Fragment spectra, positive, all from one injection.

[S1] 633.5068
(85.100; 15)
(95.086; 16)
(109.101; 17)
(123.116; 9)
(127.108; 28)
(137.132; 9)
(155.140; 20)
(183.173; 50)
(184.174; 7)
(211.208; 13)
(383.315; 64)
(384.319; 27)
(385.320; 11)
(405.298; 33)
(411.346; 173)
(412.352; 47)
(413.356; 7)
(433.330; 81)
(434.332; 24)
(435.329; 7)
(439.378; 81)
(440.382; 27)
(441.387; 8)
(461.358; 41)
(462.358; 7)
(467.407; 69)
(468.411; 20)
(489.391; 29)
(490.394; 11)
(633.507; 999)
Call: By mass alone: 137.132 C10H17+, 123.116 C9H15+, 109.101 C8H13+, 95.086 C7H11+, 85.100 C6H13+. Formula: undetermined. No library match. Retention 9.1 min.

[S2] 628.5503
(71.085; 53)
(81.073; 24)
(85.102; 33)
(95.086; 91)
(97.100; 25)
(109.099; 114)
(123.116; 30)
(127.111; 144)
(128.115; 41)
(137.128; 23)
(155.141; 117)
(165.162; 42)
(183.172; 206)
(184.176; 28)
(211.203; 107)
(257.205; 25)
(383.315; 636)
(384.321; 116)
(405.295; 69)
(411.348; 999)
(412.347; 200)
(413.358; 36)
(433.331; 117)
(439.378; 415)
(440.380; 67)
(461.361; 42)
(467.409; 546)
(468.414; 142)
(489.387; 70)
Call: Best ion formula, uncertain: C37H74NO6+. This ion alone may not settle the call. Retention 9.4 min.

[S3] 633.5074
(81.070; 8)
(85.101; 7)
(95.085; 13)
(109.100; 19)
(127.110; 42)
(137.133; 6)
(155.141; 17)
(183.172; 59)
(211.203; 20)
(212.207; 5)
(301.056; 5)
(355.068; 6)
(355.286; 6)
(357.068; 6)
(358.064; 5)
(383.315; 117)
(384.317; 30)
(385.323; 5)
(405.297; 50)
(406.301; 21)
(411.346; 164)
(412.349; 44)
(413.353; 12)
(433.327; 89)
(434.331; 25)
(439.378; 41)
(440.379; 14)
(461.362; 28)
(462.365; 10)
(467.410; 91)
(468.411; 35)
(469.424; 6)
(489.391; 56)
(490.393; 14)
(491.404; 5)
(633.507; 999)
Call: By mass alone: 109.100 C8H13+, 95.085 C7H11+. Formula: undetermined. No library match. Retention 9.5 min.

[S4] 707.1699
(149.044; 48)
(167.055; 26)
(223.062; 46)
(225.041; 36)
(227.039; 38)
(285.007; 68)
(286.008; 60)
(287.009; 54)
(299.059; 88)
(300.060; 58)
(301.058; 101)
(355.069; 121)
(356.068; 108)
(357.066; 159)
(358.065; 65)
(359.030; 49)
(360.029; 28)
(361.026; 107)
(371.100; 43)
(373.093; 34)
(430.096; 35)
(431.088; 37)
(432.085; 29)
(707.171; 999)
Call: Likely siloxane background ion. This scan alone may not settle the call. (p = 0.93). Retention 10.0 min.

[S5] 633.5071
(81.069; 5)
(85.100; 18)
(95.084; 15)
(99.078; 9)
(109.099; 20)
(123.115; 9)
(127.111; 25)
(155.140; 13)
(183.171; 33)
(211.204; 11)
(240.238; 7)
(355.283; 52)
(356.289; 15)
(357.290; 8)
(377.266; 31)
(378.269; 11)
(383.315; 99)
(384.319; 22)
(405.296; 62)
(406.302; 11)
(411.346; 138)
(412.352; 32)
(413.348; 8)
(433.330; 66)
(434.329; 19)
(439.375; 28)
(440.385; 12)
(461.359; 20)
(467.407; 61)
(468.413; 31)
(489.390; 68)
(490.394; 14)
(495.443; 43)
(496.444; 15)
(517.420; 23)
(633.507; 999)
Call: By mass alone: 127.111 C8H15O+, 123.115 C9H15+, 109.099 C8H13+, 95.084 C7H11+, 85.100 C6H13+. Formula: undetermined. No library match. Retention 10.1 min.

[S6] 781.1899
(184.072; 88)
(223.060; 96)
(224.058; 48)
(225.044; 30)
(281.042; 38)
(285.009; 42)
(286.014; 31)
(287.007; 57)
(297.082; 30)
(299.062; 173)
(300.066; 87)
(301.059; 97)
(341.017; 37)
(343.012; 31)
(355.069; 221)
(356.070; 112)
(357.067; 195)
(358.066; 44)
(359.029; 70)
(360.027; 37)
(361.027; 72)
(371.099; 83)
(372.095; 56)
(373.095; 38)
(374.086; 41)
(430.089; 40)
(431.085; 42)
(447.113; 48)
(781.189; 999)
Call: Likely siloxane background ion. (p = 0.95). Retention 10.5 min.

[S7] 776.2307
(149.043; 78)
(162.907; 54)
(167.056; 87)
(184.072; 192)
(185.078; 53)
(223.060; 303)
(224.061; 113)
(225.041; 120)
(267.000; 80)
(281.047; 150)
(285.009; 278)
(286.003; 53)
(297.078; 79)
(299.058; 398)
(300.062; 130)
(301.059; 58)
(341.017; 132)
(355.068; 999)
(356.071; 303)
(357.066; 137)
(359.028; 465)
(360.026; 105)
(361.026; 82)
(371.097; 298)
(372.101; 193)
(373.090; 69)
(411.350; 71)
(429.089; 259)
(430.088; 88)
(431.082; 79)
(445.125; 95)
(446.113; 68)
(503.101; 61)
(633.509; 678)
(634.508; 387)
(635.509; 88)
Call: Likely siloxane background ion. (p = 0.95). Retention 10.5 min.

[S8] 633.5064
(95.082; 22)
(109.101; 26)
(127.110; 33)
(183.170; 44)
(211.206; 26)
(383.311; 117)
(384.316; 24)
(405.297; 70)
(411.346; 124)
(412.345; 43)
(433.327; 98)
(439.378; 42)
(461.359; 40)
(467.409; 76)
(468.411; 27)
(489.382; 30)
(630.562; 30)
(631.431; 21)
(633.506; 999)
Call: Best ion formula, uncertain: C39H69O6+. This scan alone may not settle the call. Retention 11.1 min.

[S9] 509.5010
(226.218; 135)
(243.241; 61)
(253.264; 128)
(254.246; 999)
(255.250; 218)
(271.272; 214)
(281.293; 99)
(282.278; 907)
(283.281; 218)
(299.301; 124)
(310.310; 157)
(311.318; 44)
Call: Best ion formula, uncertain: C32H65N2O2+. This scan alone may not settle the call. Retention 11.1 min.

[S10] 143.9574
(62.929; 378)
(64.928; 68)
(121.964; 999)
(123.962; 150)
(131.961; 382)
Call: Likely inorganic or metal-containing ion. (p = 0.80). Retention 11.6 min.

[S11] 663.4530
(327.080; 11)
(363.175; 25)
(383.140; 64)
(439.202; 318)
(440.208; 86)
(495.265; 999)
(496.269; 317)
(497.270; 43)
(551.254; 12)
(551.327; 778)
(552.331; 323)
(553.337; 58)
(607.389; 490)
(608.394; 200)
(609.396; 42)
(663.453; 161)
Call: The ion is C42H64O4P+. This scan alone may not settle the call. Retention 11.8 min.

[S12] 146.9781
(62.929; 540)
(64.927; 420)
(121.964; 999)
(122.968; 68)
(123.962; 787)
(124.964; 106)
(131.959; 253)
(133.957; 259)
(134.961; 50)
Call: Likely inorganic or metal-containing ion. (p = 0.80). Retention 11.9 min.

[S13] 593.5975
(90.976; 48)
(309.322; 164) C20H41N2+
(310.308; 999) C20H40NO+
(311.311; 253)
(327.337; 236)
(328.332; 83)
(591.377; 80)
(593.598; 58) precursor
Call: Likely CCCCCCCCCCCCCCCCCC(=O)NCCNC(=O)CCCCCCCCCCCCCCCCC or a close isomer (C38H76N2O2, [M+H]+). Likely class: Fatty Acyls. (p = 0.75). Retention 11.9 min.
Structure candidates for C38H76N2O2 [M+H]+, most likely first: CCCCCCCCCCCCCCCCCC(=O)NCCNC(=O)CCCCCCCCCCCCCCCCC 75%; other 25%

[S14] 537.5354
(254.248; 12)
(281.293; 152) C18H37N2+
(282.278; 999) C18H36NO+
(283.281; 211)
(284.287; 17)
(299.304; 199) C18H39N2O+
(300.307; 42)
(310.309; 12)
(537.534; 34) precursor
Call: [M+H]+ of C34H68N2O2; a weak lead is N-[2-(hexadecanoylamino)ethyl]hexadecanamide, CCCCCCCCCCCCCCCC(=O)NCCNC(=O)CCCCCCCCCCCCCCC or something close to it. Likely class: Fatty Acyls. (p = 0.68). Retention 12.0 min.
Structure candidates for C34H68N2O2 [M+H]+, most likely first: N-[2-(hexadecanoylamino)ethyl]hexadecanamide, CCCCCCCCCCCCCCCC(=O)NCCNC(=O)CCCCCCCCCCCCCCC 68%; other 32%

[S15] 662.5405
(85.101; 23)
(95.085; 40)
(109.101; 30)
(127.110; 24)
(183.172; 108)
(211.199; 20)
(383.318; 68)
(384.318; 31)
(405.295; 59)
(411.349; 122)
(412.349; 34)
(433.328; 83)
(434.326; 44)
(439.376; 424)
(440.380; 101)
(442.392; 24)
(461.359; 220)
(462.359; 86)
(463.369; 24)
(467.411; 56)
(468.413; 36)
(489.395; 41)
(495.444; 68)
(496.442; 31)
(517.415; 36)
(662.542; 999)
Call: By mass alone: 95.085 C7H11+, 85.101 C6H13+. Formula: undetermined. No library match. Retention 12.1 min.

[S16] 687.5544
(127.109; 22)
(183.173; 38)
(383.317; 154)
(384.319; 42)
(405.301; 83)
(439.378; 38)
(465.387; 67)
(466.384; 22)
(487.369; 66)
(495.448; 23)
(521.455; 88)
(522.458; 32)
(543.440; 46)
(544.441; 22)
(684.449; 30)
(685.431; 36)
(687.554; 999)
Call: Best ion formula, uncertain: C43H75O6+. This scan alone may not settle the call. Retention 12.2 min.

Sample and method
Source given for the study: food metagenome
MS platform: maXis
Study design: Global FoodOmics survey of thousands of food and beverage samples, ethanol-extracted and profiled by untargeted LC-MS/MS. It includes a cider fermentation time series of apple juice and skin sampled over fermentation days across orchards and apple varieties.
This injection: method: C18 reverse phase, positive ESI, maXis Impact HD; extract: ethanol-water; material: beverage
Study: GFOP - Food - Plate1-26;28
